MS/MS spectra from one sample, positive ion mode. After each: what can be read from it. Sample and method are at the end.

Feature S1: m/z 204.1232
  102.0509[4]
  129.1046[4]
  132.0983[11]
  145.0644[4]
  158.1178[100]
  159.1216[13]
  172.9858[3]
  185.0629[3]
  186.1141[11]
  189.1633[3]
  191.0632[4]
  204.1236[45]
Composition C9H18NO4+; not identified further. Likely class: Carboxylic acids and derivatives. A better scan would help confirm this. tR 2.6 min.
Annotated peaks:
204.1236 C9H18NO4+ (precursor)
186.1141 C9H16NO3+ (H2O lost)
158.1178 C8H16NO2+ (CH2O2 lost)

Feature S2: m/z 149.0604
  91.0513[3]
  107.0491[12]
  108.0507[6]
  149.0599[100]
Tentative composition C9H9O2+. A better scan would help confirm this. tR 2.6 min.
Annotated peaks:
149.0599 C9H9O2+ (precursor)
107.0491 C7H7O+ (C2H2O lost)
Candidates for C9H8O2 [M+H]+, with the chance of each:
5-methylbicyclo[2.2.2]octa-5,7-diene-2,3-dione, CC1=CC2C=CC1C(=O)C2=O 0.10
2a,7a-dihydro-2H-oxeto[2,3-b][1]benzofuran, c1ccc2c(c1)OC1OCC21 0.03
2-(2-methylcyclohexa-1,3-dien-5-yn-1-yl)oxyoxirane, Cc1ccc#cc1OC1CO1 0.03
none of these 0.84

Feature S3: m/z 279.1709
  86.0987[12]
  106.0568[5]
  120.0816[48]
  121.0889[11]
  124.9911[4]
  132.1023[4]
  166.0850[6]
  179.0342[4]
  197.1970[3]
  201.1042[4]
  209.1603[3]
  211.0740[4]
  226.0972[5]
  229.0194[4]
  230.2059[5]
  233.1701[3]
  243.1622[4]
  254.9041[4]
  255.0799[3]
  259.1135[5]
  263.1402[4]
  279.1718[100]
C15H23N2O3+; most likely C15H22N2O3 as [M+H]+. No structure assigned. Likely class: Carboxylic acids and derivatives. tR 2.6 min.
Annotated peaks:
279.1718 C15H23N2O3+ (precursor)
263.1402 C14H19N2O3+ (CH4 lost)
201.1042 C12H13N2O+ (C3H10O2 lost)
132.1023 C6H14NO2+ (C9H9NO lost)
120.0816 C8H10N+ (C7H13NO3 lost)

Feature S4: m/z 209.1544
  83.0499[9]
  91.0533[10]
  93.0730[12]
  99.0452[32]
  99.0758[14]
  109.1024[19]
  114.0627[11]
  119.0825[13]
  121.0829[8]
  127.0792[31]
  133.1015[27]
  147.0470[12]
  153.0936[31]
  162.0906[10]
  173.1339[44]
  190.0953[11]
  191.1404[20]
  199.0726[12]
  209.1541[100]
Tentative composition C13H21O2+. tR 2.6 min.

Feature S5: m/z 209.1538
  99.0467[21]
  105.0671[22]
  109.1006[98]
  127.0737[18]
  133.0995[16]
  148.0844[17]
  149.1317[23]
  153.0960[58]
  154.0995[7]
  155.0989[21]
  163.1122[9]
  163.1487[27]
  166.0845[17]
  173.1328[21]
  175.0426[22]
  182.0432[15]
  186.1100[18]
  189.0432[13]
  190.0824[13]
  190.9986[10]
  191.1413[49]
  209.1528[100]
C13H21O2+; most likely C13H20O2 as [M+H]+. No structure assigned. tR 2.6 min.

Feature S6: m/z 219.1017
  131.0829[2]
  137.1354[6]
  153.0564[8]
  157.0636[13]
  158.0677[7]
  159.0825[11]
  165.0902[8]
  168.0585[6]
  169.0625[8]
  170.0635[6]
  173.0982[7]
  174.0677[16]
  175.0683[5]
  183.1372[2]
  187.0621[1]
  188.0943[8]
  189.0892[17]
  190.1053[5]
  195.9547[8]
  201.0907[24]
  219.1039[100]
C13H15O3+; most likely C13H14O3 as [M+H]+. No structure assigned. tR 2.6 min.

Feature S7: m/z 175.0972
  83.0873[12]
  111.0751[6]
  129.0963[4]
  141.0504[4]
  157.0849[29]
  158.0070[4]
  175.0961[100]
Tentative composition C8H15O4+. A better scan would help confirm this. tR 2.7 min.

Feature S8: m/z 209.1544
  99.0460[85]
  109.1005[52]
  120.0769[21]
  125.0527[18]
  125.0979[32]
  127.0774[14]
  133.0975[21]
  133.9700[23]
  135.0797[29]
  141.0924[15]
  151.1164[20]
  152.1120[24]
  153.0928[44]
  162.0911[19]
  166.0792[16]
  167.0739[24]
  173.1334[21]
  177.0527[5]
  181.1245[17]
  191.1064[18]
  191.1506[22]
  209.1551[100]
Composition C13H21O2+; not identified further. A better scan would help confirm this. tR 2.7 min.

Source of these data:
Organism or sample type: Homo sapiens
Instrument: maXis
Preparation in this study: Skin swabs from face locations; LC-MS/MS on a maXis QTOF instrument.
Material: facial skin swab
Time: day 1, 0 hours after first use
Treatment: Colgate facial cleanser
Project: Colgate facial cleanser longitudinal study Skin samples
Tags: Facial cleanser, skin, temporal
Accession: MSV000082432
